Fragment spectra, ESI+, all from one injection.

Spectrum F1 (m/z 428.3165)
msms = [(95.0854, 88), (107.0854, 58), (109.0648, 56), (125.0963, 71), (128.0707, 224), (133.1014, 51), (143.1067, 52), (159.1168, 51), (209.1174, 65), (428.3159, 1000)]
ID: Ranked ion formulas (unconfirmed): C27H42NO3+ (100% of fragment height). If right, neutral C27H41NO3, [M+H]+. If C27H42NO3+: assigned ions: 209.1174 C12H17O3+, 159.1168 C12H15+, 143.1067 C8H15O2+, 133.1014 C10H13+, 128.0707 C6H10NO2+, 125.0963 C8H13O+, 109.0648 C7H9O+, 107.0854 C8H11+, 95.0854 C7H11+. RT = 213 s

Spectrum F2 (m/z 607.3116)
msms = [(89.0597, 68), (124.0758, 106, "C7H10NO+"), (180.1020, 1000, "C10H14NO2+"), (181.1053, 102), (301.1546, 100, "C17H21N2O3+"), (303.1701, 386, "C17H23N2O3+"), (304.1739, 53), (315.1335, 48, "C17H19N2O4+"), (317.1494, 347, "C17H21N2O4+"), (318.1528, 56)]
ID: Ion formula probably C33H43N4O7+. Likely class: Tetrapyrroles and derivatives. RT = 215 s

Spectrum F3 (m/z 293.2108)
msms = [(107.0856, 202, "C8H11+"), (108.0808, 256), (123.0805, 159, "C8H11O+"), (125.0599, 138, "C7H9O2+"), (127.1120, 214, "C8H15O+"), (133.1013, 131, "C10H13+"), (155.1067, 166, "C9H15O2+"), (168.1019, 1000), (193.1591, 139, "C13H21O+"), (209.1173, 625, "C12H17O3+ (loss of C6H12)")]
ID: C18H29O3+; most likely C18H28O3 as [M+H]+. No structure assigned. RT = 216 s

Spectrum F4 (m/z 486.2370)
msms = [(55.0547, 127, "C4H7+"), (69.0702, 704, "C5H9+"), (83.0856, 112, "C6H11+"), (97.1012, 415, "C7H13+"), (109.1012, 156, "C8H13+"), (111.1169, 173, "C8H15+"), (125.0963, 700, "C8H13O+"), (127.1119, 364, "C8H15O+"), (128.1151, 128), (143.1068, 1000, "C8H15O2+")]
ID: Ion formula probably C20H40NO10S+. This ion alone may not settle the call. RT = 219 s

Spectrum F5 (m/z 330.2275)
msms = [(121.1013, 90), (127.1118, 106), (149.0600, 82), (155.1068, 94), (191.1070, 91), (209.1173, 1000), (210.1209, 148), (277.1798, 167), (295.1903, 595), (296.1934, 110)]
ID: C17H32NO5+; most likely C17H28O5 as [M+NH4]+. No structure assigned. Much of the strong signal is not assigned to this ion. RT = 220 s

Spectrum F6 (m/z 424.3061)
msms = [(213.1641, 233, "C16H21+"), (243.1380, 253), (307.2422, 231, "C23H31+"), (325.2522, 275, "C23H33O+ (loss of CH9NO4)"), (335.2370, 225, "C24H31O+ (loss of H11NO4)"), (353.2473, 1000, "C24H33O2+ (loss of H9NO3)"), (354.2507, 301), (371.2580, 604, "C24H35O3+ (loss of 2 H2O + NH3)"), (372.2613, 218), (389.2684, 380, "C24H37O4+ (loss of H2O + NH3)")]
ID: [M+NH4]+ of C24H38O5; a weak lead is CC(CCC(=O)O)C1CCC2C3C(=O)C(O)C4CC(O)CCC4(C)C3CCC12C or something close to it. Likely class: Steroids and steroid derivatives. RT = 220 s.
Candidates for C24H38O5 [M+NH4]+, with the chance of each: CC(CCC(=O)O)C1CCC2C3C(=O)C(O)C4CC(O)CCC4(C)C3CCC12C 13% | none of these 87%

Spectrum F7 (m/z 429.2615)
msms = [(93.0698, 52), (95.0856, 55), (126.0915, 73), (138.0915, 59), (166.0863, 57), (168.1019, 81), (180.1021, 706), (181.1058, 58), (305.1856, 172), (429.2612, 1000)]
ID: Ion formula C24H38NaO5+; adduct and structure open. This ion alone may not settle the call. RT = 220 s

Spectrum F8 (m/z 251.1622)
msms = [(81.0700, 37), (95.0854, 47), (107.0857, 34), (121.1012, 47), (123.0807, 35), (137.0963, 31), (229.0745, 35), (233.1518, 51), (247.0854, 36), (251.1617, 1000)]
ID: Ranked ion formulas (unconfirmed): C13H24NaO3+ (89% of fragment height). Losses from the precursor: H2O to 233.1518. Small ions: 95.0854 C7H11+, 81.0700 C6H9+. RT = 221 s

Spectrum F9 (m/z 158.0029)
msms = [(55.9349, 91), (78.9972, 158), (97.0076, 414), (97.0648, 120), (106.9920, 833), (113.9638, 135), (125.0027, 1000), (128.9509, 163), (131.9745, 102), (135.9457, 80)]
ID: No confident match or formula. RT = 221 s

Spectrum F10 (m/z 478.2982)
msms = [(73.0286, 85, "C3H5O2+"), (89.0597, 66), (125.0962, 75, "C8H13O+"), (220.9725, 97), (285.1968, 67), (380.3308, 1000, "C27H42N+ (loss of H2O4S)"), (381.3344, 341), (398.3417, 364, "C27H44NO+ (loss of SO3)"), (399.3453, 124), (478.2985, 400, "C27H44NO4S+ (precursor)")]
ID: Ion formula probably C27H44NO4S+. RT = 221 s

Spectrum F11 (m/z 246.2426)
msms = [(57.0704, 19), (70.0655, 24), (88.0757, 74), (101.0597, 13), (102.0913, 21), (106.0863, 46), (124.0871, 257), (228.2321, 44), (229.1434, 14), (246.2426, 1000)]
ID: Ion formula C14H32NO2+; adduct and structure open. RT = 222 s

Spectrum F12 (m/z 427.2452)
msms = [(59.0495, 85, "C3H7O+"), (99.0439, 50, "C5H7O2+"), (107.0855, 38, "C8H11+"), (109.1012, 32, "C8H13+"), (121.1013, 34, "C9H13+"), (127.0755, 38, "C7H11O2+"), (137.0962, 34, "C9H13O+"), (180.1017, 45), (303.1345, 48), (427.2449, 1000, "C24H36NaO5+ (precursor)")]
ID: C24H36NaO5+; most likely C24H36O5 as [M+Na]+. No structure assigned. This ion alone may not settle the call. RT = 224 s

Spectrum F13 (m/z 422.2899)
msms = [(145.1013, 356, "C11H13+"), (323.2367, 623, "C23H31O+ (loss of CH9NO4)"), (324.2401, 159), (333.2212, 125, "C24H29O+ (loss of H11NO4)"), (341.2473, 298, "C23H33O2+ (loss of CH7NO3)"), (351.2316, 288, "C24H31O2+ (loss of H9NO3)"), (369.2422, 451, "C24H33O3+ (loss of 2 H2O + NH3)"), (387.2526, 1000, "C24H35O4+ (loss of H2O + NH3)"), (388.2561, 272), (405.2631, 250, "C24H37O5+ (loss of NH3)")]
ID: [M+NH4]+ of C24H36O5; a weak lead is 3a-7,12-diketo-cholanic-acid, CC(CCC(=O)O)C1CCC2C3C(=O)CC4CC(O)CCC4(C)C3CC(=O)C12C or something close to it. Likely class: Steroids and steroid derivatives. RT = 224 s.
Candidates for C24H36O5 [M+NH4]+, with the chance of each: 3a-7,12-diketo-cholanic-acid, CC(CCC(=O)O)C1CCC2C3C(=O)CC4CC(O)CCC4(C)C3CC(=O)C12C 34% | 3alpha-Hydroxy-1,7-dioxo-5beta-cholan-24-oic Acid, CC(CCC(=O)O)C1CCC2C3C(=O)CC4CC(O)CC(=O)C4(C)C3CCC12C 5% | CC(CCC(=O)O)C1CCC2C3CC(=O)C4CC(=O)CCC4(C)C3CC(O)C12C 3% | none of these 58%

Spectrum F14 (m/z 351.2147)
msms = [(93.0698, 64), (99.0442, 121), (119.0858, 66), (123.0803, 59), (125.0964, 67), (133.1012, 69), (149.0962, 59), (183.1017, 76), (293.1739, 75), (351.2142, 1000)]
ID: Small ions: 149.0962 C10H13O+, 133.1012 C10H13+, 125.0964 C8H13O+, 123.0803 C8H11O+, 119.0858 C9H11+, 99.0442 C5H7O2+, 93.0698 C7H9+. RT = 227 s

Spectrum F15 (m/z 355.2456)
msms = [(81.0701, 220, "C6H9+"), (90.9766, 283), (107.0858, 177, "C8H11+"), (109.1013, 147, "C8H13+"), (121.1016, 165, "C9H13+"), (125.0964, 153, "C8H13O+"), (147.1171, 140, "C11H15+"), (165.0713, 149), (220.9346, 150), (355.2454, 1000, "C18H36NaO5+ (precursor)")]
ID: C18H36NaO5+; most likely C18H36O5 as [M+Na]+. No structure assigned. This ion alone may not settle the call. RT = 227 s

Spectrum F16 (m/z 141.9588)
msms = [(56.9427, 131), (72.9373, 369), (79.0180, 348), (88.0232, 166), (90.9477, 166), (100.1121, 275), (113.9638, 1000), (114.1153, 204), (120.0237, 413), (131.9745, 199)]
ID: Likely iron adduct ion: FeC3H4NO2+. RT = 228 s

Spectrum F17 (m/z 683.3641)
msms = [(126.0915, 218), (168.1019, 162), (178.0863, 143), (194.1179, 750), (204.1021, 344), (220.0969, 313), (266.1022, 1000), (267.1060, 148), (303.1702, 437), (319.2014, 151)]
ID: Small ions: 168.1019 C9H14NO2+, 126.0915 C7H12NO+. RT = 228 s

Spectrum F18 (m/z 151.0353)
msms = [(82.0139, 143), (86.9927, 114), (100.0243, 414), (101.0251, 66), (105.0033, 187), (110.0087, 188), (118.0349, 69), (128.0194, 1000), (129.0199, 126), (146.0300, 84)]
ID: Likely magnesium adduct ion: MgC5H7N2O2+. RT = 229 s

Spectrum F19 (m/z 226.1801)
msms = [(81.0700, 439, "C6H9+"), (83.0856, 317, "C6H11+"), (90.9766, 753), (95.0855, 288, "C7H11+"), (107.0855, 345, "C8H11+"), (121.1013, 277, "C9H13+"), (163.1480, 454, "C12H19+ (loss of CH5NO2)"), (180.1748, 939, "C12H22N+ (loss of CH2O2)"), (209.1537, 563, "C13H21O2+ (loss of NH3)"), (226.1800, 1000, "C13H24NO2+ (precursor)")]
ID: Ion formula probably C13H24NO2+. RT = 229 s

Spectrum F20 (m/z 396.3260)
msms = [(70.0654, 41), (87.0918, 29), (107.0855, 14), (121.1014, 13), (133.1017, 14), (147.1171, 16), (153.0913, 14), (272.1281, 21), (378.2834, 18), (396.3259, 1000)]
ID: Small ions: 153.0913 C9H13O2+, 147.1171 C11H15+, 133.1017 C10H13+, 121.1014 C9H13+, 107.0855 C8H11+, 87.0918 C4H11N2+, 70.0654 C4H8N+. RT = 229 s

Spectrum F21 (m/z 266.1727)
msms = [(109.0649, 24, "C7H9O+"), (111.0805, 25, "C7H11O+"), (123.0806, 25, "C8H11O+"), (127.1120, 29, "C8H15O+"), (137.0001, 148), (155.0105, 44), (155.1068, 25, "C9H15O2+"), (231.1745, 22), (249.1484, 29), (266.1725, 1000, "C13H25NNaO3+ (precursor)")]
ID: Ion formula probably C13H25NNaO3+. This scan alone may not settle the call. RT = 229 s

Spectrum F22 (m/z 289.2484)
msms = [(83.0858, 79, "C6H11+"), (90.9767, 289), (95.0856, 71, "C7H11+"), (107.0858, 88, "C8H11+"), (163.1480, 84, "C12H19+"), (166.0867, 114), (220.9350, 104), (226.1801, 1000, "C13H24NO2+ (loss of C2H9NO)"), (227.1838, 155), (229.1338, 64)]
ID: Ion formula probably C15H33N2O3+. RT = 231 s.
Candidates for C15H29NO3 [M+NH4]+, with the chance of each: CCNC(=O)CCCCCCCCCCCC(=O)O (in silico) 4% | Gly-C13:0, CCCCCCCCCCCCC(=O)NCC(=O)O 4% | CN(C)C(=O)CCCCCCCCCCCC(=O)O (in silico) 3% | none of these 89%

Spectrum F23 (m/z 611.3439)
msms = [(108.0807, 152, "C7H10N+"), (126.0915, 49, "C7H12NO+"), (150.0914, 330, "C9H12NO+"), (151.0947, 39), (168.1019, 1000, "C9H14NO2+"), (169.1053, 112), (180.1021, 90, "C10H14NO2+"), (275.1752, 179, "C16H23N2O2+"), (293.1858, 524, "C16H25N2O3+"), (294.1894, 95)]
ID: Ion formula probably C33H47N4O7+. Likely class: Tetrapyrroles and derivatives. RT = 235 s

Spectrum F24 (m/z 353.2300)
msms = [(91.8887, 50), (95.0491, 102, "C6H7O+"), (95.0854, 63, "C7H11+"), (97.0647, 43, "C6H9O+"), (107.0856, 79, "C8H11+"), (123.0808, 52, "C8H11O+"), (135.1167, 47, "C10H15+"), (180.1025, 43), (319.1904, 42), (353.2298, 1000, "C18H34NaO5+ (precursor)")]
ID: Ion formula probably C18H34NaO5+. This scan alone may not settle the call. RT = 238 s

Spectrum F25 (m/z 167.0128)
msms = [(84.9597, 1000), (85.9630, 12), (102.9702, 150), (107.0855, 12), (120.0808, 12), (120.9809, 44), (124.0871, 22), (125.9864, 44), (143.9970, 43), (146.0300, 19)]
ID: Reads as inorganic or metal-containing ion. RT = 238 s

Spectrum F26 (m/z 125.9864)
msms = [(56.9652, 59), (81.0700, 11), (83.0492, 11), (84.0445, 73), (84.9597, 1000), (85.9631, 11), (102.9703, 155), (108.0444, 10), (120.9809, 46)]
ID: Likely calcium adduct ion: CaC3H4NO2+. RT = 240 s

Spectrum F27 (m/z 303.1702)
msms = [(90.9766, 164), (95.0856, 35, "C7H11+"), (148.0756, 40, "C9H10NO+"), (166.0862, 140, "C9H12NO2+"), (180.1022, 124, "C10H14NO2+"), (230.1414, 40), (243.1490, 757, "C15H19N2O+ (loss of C2H4O2)"), (244.1523, 147), (285.1592, 44, "C17H21N2O2+ (loss of H2O)"), (303.1702, 1000, "C17H23N2O3+ (precursor)")]
ID: [M+H]+ of C17H22N2O3; a weak lead is CCC1=C(C)C(=O)NC1=Cc1[nH]c(C)c(CCC(=O)O)c1C or something close to it. Likely class: Tetrapyrroles and derivatives. RT = 240 s.
Candidates for C17H22N2O3 [M+H]+, with the chance of each: CCC1=C(C)C(=O)NC1=Cc1[nH]c(C)c(CCC(=O)O)c1C 29% | CCC1=C(CC)C(=Cc2[nH]cc(CCC(=O)O)c2C)NC1=O 5% | CCC1=C(C)C(=O)NC1=Cc1cc(C)c(CCCC(=O)O)[nH]1 4% | none of these 62%

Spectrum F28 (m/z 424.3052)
msms = [(81.0336, 790, "C5H5O+"), (223.1482, 566, "C17H19+"), (243.1380, 546), (257.1537, 548), (265.1589, 477), (335.2373, 519, "C24H31O+ (loss of H11NO4)"), (343.1899, 652), (353.2478, 1000, "C24H33O2+ (loss of H9NO3)"), (371.2578, 665, "C24H35O3+ (loss of 2 H2O + NH3)"), (389.2687, 482, "C24H37O4+ (loss of H2O + NH3)")]
ID: [M+NH4]+ of C24H38O5; best candidate, uncertain: 3-alpha-7-beta-12-keto, CC(CCC(=O)O)C1CCC2C3C(O)CC4CC(O)CCC4(C)C3CC(=O)C12C. Likely class: Steroids and steroid derivatives. RT = 241 s.
Candidates for C24H38O5 [M+NH4]+, with the chance of each: 3-alpha-7-beta-12-keto, CC(CCC(=O)O)C1CCC2C3C(O)CC4CC(O)CCC4(C)C3CC(=O)C12C 58% | 3beta,7alpha,12alpha-Trihydroxychol-5-en-24-oic Acid, CC(CCC(=O)O)C1CCC2C3C(O)C=C4CC(O)CCC4(C)C3CC(O)C12C 5% | 7-Ketodeoxycholic acid, CC(CCC(=O)O)C1CCC2C3C(=O)CC4CC(O)CCC4(C)C3CC(O)C12C 4% | none of these 33%

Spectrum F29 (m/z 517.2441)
msms = [(81.0336, 357, "C5H5O+"), (95.0491, 1000, "C6H7O+"), (119.0857, 213, "C9H11+"), (159.0805, 213, "C11H11O+"), (173.0963, 223, "C12H13O+"), (185.0963, 869, "C13H13O+"), (199.1120, 370, "C14H15O+"), (237.1272, 274, "C17H17O+"), (245.1170, 506, "C15H17O3+"), (351.1954, 237, "C23H27O3+")]
ID: C28H37O9+; most likely C28H36O9 as [M+H]+. No structure assigned. RT = 242 s

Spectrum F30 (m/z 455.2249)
msms = [(69.0702, 47, "C5H9+"), (81.0335, 60, "C5H5O+"), (95.0491, 316, "C6H7O+"), (95.0854, 68, "C7H11+"), (109.0648, 66, "C7H9O+"), (119.0856, 57, "C9H11+"), (133.1015, 64, "C10H13+"), (159.1169, 46, "C12H15+"), (193.1224, 66, "C12H17O2+"), (455.2249, 1000, "C21H36NaO9+ (precursor)")]
ID: Ion formula probably C21H36NaO9+. RT = 243 s

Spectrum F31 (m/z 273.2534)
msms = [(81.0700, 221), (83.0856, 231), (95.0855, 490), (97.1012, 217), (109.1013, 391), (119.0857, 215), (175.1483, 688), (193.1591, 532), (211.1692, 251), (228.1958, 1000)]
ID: Ranked ion formulas (unconfirmed): C15H33N2O2+ (71% of fragment height). Losses from the precursor: C2H7N to 228.1958. Small ions: 109.1013 C8H13+, 97.1012 C7H13+, 95.0855 C7H11+, 83.0856 C6H11+, 81.0700 C6H9+. RT = 246 s

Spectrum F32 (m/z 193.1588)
msms = [(81.0700, 818, "C6H9+"), (95.0855, 576, "C7H11+ (loss of C6H10O)"), (107.0855, 526, "C8H11+ (loss of C5H10O)"), (133.1015, 498, "C10H13+ (loss of C3H8O)"), (135.0443, 1000), (135.1171, 490, "C10H15+ (loss of C3H6O)"), (141.9704, 495), (170.9731, 855), (175.1485, 754, "C13H19+ (loss of H2O)"), (193.1593, 800, "C13H21O+ (precursor)")]
ID: Ion formula C13H21O+; adduct and structure open. RT = 247 s

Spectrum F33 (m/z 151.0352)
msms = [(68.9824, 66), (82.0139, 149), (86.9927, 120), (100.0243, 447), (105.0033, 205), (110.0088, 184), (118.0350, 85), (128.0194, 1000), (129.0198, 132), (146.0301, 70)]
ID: Likely magnesium adduct ion: MgC5H7N2O2+. RT = 250 s

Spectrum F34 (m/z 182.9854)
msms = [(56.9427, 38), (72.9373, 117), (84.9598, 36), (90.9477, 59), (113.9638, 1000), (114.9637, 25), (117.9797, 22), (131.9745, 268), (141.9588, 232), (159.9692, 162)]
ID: Reads as inorganic or metal-containing ion. RT = 251 s

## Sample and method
Source: Homo sapiens
Acquired on: Q Exactive
Study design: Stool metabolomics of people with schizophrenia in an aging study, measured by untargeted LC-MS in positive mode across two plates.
Material: stool
Method: positive mode, Q Exactive
Clinical group: schizophrenia
Title: Schizophrenia and aging study
